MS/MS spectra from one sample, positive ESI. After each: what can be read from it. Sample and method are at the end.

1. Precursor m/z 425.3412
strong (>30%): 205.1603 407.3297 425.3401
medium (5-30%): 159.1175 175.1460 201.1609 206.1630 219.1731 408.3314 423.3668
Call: Composition C29H45O2+; not identified further. A better scan would help confirm this. It comes off at 486 s.

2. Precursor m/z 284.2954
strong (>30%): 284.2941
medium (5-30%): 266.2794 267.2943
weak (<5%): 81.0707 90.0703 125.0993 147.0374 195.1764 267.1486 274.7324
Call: Ion formula probably C18H38NO+. It comes off at 468 s.

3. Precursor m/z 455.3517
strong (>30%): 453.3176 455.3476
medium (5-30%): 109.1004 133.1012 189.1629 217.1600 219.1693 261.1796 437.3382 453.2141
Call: Fragments with one fitting formula: 133.1012 C10H13+, 109.1004 C8H13+. It comes off at 479 s.

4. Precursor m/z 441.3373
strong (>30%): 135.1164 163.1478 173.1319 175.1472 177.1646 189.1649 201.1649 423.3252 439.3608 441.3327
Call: Fragments with one fitting formula: 173.1319 C13H17+, 163.1478 C12H19+, 135.1164 C10H15+. It comes off at 474 s.

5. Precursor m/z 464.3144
strong (>30%): 292.2985 464.3159
medium (5-30%): 81.0696 155.0088 293.3001 310.3069 313.2756 390.2774 431.3487 462.3560
Call: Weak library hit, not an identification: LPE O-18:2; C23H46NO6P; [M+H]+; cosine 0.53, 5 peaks. Tentative formulas, best first: C30H42NO3+ 0.10. Fragments with one fitting formula: 81.0696 C6H9+. It comes off at 479 s.

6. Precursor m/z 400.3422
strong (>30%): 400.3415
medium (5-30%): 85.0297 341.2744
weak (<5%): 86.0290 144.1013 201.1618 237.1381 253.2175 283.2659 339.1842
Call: Composition C23H46NO4+; not identified further. It comes off at 479 s.

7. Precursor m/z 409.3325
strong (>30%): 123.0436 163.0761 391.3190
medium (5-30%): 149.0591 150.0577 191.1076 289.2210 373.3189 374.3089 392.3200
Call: Fragments with one fitting formula: 123.0436 C7H7O2+. It comes off at 481 s.

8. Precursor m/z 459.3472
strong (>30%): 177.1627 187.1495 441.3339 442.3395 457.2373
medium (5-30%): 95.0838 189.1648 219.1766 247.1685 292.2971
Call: Composition C29H47O4+; not identified further. A better scan would help confirm this. It comes off at 477 s.

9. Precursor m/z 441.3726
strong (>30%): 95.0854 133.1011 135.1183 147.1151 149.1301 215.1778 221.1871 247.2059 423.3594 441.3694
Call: Composition C30H49O2+; not identified further. A better scan would help confirm this. It comes off at 486 s.

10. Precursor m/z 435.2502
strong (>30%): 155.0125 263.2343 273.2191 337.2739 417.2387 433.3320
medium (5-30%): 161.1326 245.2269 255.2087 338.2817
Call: Likely the lipid LPA 18:2 (C21H39O7P, [M+H]+). A better scan would help confirm this. It comes off at 477 s.

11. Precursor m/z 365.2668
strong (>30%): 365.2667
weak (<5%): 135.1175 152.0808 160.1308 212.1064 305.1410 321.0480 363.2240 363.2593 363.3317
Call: Ion formula probably C20H38NaO4+. This ion alone may not settle the call. It comes off at 471 s.

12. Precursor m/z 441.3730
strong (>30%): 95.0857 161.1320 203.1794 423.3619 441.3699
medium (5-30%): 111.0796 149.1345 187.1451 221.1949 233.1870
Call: Composition C30H49O2+; not identified further. It comes off at 479 s.

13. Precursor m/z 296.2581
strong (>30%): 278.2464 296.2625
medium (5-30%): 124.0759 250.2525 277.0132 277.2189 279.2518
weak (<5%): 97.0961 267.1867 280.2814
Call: Ion formula probably C18H34NO2+. The call may need more than this one scan. It comes off at 485 s.

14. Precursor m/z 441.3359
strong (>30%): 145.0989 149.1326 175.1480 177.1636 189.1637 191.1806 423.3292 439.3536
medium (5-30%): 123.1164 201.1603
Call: Fragments with one fitting formula: 149.1326 C11H17+, 123.1164 C9H15+. It comes off at 474 s.

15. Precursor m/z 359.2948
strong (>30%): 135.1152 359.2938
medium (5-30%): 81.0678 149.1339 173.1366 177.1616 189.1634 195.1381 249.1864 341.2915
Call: Ion formula probably C24H39O2+. It comes off at 484 s.

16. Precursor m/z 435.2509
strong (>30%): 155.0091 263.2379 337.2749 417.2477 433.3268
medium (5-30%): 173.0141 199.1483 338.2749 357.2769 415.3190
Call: Ion formula probably C21H40O7P+. It comes off at 478 s.

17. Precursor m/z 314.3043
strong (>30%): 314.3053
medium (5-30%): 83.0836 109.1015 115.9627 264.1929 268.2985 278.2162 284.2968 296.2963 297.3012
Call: Composition C19H40NO2+; not identified further. A better scan would help confirm this. It comes off at 464 s.

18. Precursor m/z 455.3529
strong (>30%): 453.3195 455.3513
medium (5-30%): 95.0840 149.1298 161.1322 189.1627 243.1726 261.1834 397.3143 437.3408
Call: Composition C30H47O3+; not identified further. A better scan would help confirm this. It comes off at 478 s.

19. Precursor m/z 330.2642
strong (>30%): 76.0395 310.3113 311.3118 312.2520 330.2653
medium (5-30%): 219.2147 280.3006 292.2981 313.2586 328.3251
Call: Fragments with one fitting formula: 76.0395 C2H6NO2+. It comes off at 470 s.

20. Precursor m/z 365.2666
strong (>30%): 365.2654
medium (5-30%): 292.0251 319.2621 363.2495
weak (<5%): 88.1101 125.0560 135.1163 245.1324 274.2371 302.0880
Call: Composition C20H38NaO4+; not identified further. This ion alone may not settle the call. It comes off at 474 s.

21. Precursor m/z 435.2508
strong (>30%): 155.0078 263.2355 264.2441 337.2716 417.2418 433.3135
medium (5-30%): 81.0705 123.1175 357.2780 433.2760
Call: Ion formula probably C21H40O7P+. It comes off at 479 s.

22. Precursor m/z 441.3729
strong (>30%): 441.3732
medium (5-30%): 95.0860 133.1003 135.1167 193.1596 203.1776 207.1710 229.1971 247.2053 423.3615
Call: Composition C30H49O2+; not identified further. It comes off at 488 s.

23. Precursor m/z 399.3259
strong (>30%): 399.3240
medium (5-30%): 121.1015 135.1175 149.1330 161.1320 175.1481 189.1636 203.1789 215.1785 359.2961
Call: Ion formula probably C27H43O2+. It comes off at 484 s.

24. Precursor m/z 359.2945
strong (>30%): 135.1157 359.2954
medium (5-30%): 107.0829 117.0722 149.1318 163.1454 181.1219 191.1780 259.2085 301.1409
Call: Composition C24H39O2+; not identified further. It comes off at 486 s.

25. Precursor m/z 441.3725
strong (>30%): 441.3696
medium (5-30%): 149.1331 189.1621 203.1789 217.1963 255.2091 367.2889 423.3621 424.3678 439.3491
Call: Peaks explained: 423.3621 C30H47O+, 203.1789 C15H23+, 149.1331 C11H17+. Composition C30H49O2+; not identified further. It comes off at 480 s.

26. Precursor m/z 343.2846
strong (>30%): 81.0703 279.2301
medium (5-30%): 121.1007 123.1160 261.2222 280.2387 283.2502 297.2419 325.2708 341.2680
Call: Assigned ions: 297.2419 C18H33O3+, 123.1160 C9H15+, 121.1007 C9H13+, 81.0703 C6H9+. Ion formula probably C20H39O4+. It comes off at 471 s.

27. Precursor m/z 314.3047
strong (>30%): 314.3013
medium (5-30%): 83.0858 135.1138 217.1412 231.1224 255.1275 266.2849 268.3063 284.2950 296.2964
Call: Precursor loses CH2O to 284.2950. Fragments with one fitting formula: 83.0858 C6H11+. It comes off at 463 s.

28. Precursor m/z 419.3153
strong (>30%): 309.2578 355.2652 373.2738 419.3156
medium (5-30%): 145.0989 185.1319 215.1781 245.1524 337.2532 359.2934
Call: Fragment formulas: 373.2738 C24H37O3+, 309.2578 C23H33+, 215.1781 C16H23+. Ion C26H43O4+, likely [M+H]+ of C26H42O4; structure open. Likely class: Steroids and steroid derivatives. It comes off at 487 s.
Structure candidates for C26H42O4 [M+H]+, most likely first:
- CCOC(=O)CCC(C)C1CCC2C3CCC4CC(O)CCC4(C)C3CC(=O)C12C (in silico) 10%
- not listed 90%

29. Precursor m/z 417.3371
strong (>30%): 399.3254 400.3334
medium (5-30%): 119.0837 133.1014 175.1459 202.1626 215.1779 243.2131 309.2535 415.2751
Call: Composition C27H45O3+; not identified further. It comes off at 485 s.

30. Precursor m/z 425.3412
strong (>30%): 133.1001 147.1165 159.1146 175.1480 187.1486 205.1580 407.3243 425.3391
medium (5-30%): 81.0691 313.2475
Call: Fragment formulas: 205.1580 C14H21O+, 187.1486 C14H19+, 147.1165 C11H15+. Composition C29H45O2+; not identified further. It comes off at 484 s.

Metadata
Sample origin: Mus musculus
Acquired on: Bruker impact HD (Q-TOF)
Time: embryonic day 15.5
Data set: Maternal and fetal metabolites during MIA (mosue) E15.5
MassIVE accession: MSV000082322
